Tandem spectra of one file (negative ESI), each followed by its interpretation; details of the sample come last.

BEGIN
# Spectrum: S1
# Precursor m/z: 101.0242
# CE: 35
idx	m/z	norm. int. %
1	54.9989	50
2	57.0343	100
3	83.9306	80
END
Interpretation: Best ion formula, uncertain: C4H5O3-. The spectrum may be mixed. Retention 278 s.

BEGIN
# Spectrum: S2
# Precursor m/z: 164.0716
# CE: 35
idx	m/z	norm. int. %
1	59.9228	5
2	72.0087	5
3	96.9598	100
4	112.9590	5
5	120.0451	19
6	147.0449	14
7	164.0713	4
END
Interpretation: Composition C9H10NO2-; not identified further. Some main peaks are unassigned, so the spectrum may be mixed. Retention 278 s.

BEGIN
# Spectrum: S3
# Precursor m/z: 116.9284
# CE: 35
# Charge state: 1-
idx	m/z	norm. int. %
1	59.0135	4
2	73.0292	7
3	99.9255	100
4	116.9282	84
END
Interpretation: Likely inorganic or metal-containing ion. Estimated probability 0.65. Retention 278 s.

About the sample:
Source: Homo sapiens
Instrument: Thermo Fusion Tribrid Orbitrap
Sample metadata: clinical group: non-IBD control; treatment: none (non-IBD control); material: colon biopsy; sample source: Biopsy; factor: Control
Title: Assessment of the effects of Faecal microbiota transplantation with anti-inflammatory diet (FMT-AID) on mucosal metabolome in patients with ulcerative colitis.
